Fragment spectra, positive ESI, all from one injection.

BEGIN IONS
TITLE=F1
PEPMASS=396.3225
396.3218 100 C22H42N3O3+ (precursor)
158.0924 83 C6H12N3O2+
141.0652 32 C6H9N2O2+
113.0707 25 C5H9N2O+
130.0974 23 C5H12N3O+
195.1222 9
377.3265 8
159.0966 7
282.2787 6 C18H36NO+
95.0868 5
133.0848 5
89.0587 4
85.1022 4
83.0840 3
368.3306 3
114.0728 3
177.1139 3
142.0717 3
END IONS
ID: Ion formula probably C22H42N3O3+. Likely class: Carboxylic acids and derivatives. Confidence 0.74. Retention 6.6 min.

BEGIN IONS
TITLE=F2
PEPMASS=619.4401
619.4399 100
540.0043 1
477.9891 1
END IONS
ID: Composition C31H64NaO10+; not identified further. Another ion of the same compound would help confirm this. Retention 6.6 min.

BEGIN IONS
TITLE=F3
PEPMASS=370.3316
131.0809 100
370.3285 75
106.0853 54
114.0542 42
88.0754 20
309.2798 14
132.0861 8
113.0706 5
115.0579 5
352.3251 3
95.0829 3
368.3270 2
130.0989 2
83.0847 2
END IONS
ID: Fragments with one fitting formula: 131.0809 C5H11N2O2+, 114.0542 C5H8NO2+, 113.0706 C5H9N2O+, 106.0853 C4H12NO2+, 88.0754 C4H10NO+. No formula scored well. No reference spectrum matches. Retention 6.7 min.

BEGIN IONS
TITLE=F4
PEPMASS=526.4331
509.4060 100 C27H57O8+ loss of NH3
526.4331 83
327.2013 54 C14H31O8+
89.0591 32
510.4077 31
133.0857 26
465.3788 23 C25H53O7+ loss of C2H7NO
177.1136 19
310.3087 11
511.4142 9
328.2027 8
371.3635 8
340.2183 7
183.2119 7
315.2871 7
283.1782 6
466.3854 6
483.4311 5
END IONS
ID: Likely formula C27H56O8 ([M+NH4]+, ion C27H60NO8+). Likely class: Organooxygen compounds. Confidence 0.89. Retention 6.7 min.
Chance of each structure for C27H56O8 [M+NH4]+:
  CCCCCCCCCCCCCOCCOCCOCCOCCOCCOCCOCCO 0.23
  CC(C)CCCCCCCCCCOCCOCCOCCOCCOCCOCCOCCO 0.16
  other 0.61

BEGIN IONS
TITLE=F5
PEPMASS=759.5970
391.2930 100
392.2964 25
388.2846 11 C24H38NO3+
388.7841 6
572.4359 5
572.9370 4
393.2979 3
END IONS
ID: Ion formula probably C42H80N4NaO6+. Another ion of the same compound would help confirm this. Confidence 0.85. Retention 6.7 min.

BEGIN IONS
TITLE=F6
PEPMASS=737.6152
369.3114 100 C21H41N2O3+
131.0811 44 C5H11N2O2+
370.3148 26
114.0545 10 C5H8NO2+
132.0845 3
735.4849 2
371.3187 2
END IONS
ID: Ion formula probably C42H81N4O6+. Confidence 0.87. Retention 6.7 min.

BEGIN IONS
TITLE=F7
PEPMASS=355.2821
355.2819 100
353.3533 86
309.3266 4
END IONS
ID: Composition C19H40NaO4+; not identified further. Another ion of the same compound would help confirm this. Retention 6.7 min.

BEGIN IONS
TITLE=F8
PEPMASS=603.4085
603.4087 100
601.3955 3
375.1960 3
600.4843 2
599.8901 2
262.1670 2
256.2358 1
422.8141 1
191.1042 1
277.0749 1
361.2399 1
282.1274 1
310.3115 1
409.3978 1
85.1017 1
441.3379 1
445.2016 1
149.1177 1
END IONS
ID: Ion formula probably C30H60NaO10+. Another ion of the same compound would help confirm this. Retention 6.7 min.

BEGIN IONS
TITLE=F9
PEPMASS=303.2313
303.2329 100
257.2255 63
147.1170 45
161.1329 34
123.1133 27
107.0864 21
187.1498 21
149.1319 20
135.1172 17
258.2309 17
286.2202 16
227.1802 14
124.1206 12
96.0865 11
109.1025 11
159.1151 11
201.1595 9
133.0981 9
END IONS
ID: Composition C20H31O2+; not identified further. Retention 6.8 min.

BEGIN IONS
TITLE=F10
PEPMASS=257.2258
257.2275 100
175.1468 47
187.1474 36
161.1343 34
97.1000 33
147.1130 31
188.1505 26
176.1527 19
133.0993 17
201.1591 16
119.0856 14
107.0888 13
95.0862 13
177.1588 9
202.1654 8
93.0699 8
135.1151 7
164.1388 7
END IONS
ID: Fragments with one fitting formula: 119.0856 C9H11+, 93.0699 C7H9+. No formula scored well. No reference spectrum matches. Retention 6.8 min.

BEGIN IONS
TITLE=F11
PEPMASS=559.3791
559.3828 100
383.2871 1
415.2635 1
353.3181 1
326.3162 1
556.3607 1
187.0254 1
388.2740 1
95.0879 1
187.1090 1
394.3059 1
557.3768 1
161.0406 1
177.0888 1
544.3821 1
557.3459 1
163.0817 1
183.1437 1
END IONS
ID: Ion formula probably C28H56NaO9+. A better scan would help confirm this. Retention 6.8 min.

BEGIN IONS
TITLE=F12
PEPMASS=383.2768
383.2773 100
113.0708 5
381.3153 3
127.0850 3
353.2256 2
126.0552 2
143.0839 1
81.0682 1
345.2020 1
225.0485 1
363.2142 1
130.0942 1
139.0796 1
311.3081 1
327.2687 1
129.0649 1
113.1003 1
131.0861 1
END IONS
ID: Fragments with one fitting formula: 129.0649 C5H9N2O2+, 126.0552 C6H8NO2+, 113.0708 C5H9N2O+. No formula scored well. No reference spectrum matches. Retention 6.8 min.

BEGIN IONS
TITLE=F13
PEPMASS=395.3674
395.3672 100 C29H47+ (precursor)
145.1009 12 C11H13+
159.1169 10 C12H15+
133.0998 9
147.1170 9 C11H15+
131.0842 9
81.0689 8 C6H9+
173.1329 6 C13H17+
255.2122 6
119.0845 5 C9H11+
161.1313 4 C12H17+
117.0694 4 C9H9+
111.1162 4 C8H15+
157.1005 4 C12H13+
107.0855 4 C8H11+
125.1328 3 C9H17+
85.1008 3 C6H13+
123.1168 3 C9H15+
END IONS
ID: Likely formula C29H50O2 ([M+H-2H2O]+, ion C29H47+). Likely class: Steroids and steroid derivatives. Confidence 0.86. Retention 6.9 min.
Chance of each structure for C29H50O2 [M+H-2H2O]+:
  Ikshusterol, CCC(CCC(C)C1CCC2C3C(O)C=C4CC(O)CCC4(C)C3CCC12C)C(C)C 0.10
  other 0.90

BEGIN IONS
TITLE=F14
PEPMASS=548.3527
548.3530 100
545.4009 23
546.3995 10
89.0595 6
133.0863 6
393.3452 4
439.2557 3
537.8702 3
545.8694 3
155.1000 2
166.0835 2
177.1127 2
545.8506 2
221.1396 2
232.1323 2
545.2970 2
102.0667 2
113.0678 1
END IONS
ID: Fragments with one fitting formula: 133.0863 C6H13O3+, 89.0595 C4H9O2+. Commonly read as 133.0863 (polyethylene glycol unit), 89.0595 (polyethylene glycol unit), though other structures fit. No formula scored well. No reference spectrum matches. Retention 6.9 min.

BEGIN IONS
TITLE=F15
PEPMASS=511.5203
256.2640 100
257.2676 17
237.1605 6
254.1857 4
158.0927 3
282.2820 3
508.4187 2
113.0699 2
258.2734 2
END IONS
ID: The ion at 256.2640 would be the monomer if this is a proton-bound dimer. Tentative formulas, best first: C32H67N2O2+ (32% of fragment height). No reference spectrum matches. Retention 6.9 min.

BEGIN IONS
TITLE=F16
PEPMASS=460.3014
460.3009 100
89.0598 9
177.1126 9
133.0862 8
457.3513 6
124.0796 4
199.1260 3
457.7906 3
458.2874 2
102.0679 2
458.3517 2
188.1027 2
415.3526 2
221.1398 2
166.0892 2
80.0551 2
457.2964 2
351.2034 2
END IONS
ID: Fragments with one fitting formula: 133.0862 C6H13O3+, 89.0598 C4H9O2+. Commonly read as 133.0862 (polyethylene glycol unit), 89.0598 (polyethylene glycol unit), though other structures fit. No formula scored well. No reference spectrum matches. Retention 6.9 min.

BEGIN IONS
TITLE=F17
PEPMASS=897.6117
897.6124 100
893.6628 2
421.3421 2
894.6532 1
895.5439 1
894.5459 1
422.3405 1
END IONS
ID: Ion formula probably C44H90NaO16+. Another ion of the same compound would help confirm this. Retention 6.9 min.

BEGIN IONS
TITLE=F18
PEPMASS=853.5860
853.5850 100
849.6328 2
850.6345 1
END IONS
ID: Ion formula probably C42H86NaO15+. Another ion of the same compound would help confirm this. Retention 7.0 min.

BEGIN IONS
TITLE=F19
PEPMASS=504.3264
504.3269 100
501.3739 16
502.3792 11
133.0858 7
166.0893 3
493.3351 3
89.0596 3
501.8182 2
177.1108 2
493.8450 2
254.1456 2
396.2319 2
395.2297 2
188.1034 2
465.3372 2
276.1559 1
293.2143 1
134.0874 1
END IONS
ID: Fragments with one fitting formula: 133.0858 C6H13O3+, 89.0596 C4H9O2+. Commonly read as 133.0858 (polyethylene glycol unit), 89.0596 (polyethylene glycol unit), though other structures fit. No formula scored well. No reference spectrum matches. Retention 7.0 min.

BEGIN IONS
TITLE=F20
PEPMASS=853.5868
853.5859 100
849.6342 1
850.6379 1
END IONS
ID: Ion formula probably C42H86NaO15+. Another ion of the same compound would help confirm this. Retention 7.0 min.

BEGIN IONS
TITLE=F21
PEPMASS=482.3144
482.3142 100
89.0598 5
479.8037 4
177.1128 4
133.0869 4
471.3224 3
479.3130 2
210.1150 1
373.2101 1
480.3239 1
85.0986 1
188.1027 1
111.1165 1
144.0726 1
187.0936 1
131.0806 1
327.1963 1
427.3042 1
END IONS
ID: Fragments with one fitting formula: 131.0806 C5H11N2O2+, 111.1165 C8H15+, 89.0598 C4H9O2+. Commonly read as 89.0598 (polyethylene glycol unit), though other structures fit. No formula scored well. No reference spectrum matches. Retention 7.0 min.

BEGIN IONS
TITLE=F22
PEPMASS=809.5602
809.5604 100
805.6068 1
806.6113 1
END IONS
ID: Ion formula probably C40H82NaO14+. Another ion of the same compound would help confirm this. Retention 7.0 min.

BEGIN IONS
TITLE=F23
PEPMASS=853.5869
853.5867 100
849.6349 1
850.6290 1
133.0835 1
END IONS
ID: Ion formula probably C42H86NaO15+. Another ion of the same compound would help confirm this. Retention 7.0 min.

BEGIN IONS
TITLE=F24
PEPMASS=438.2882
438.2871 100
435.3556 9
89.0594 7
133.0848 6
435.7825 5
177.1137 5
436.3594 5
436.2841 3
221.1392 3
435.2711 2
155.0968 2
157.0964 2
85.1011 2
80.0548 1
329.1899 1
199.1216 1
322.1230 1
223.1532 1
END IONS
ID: Fragments with one fitting formula: 89.0594 C4H9O2+, 85.1011 C6H13+. Commonly read as 89.0594 (polyethylene glycol unit), though other structures fit. No formula scored well. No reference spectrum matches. Retention 7.0 min.

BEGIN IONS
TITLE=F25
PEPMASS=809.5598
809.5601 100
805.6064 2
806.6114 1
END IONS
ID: Ion formula probably C40H82NaO14+. Another ion of the same compound would help confirm this. Retention 7.0 min.
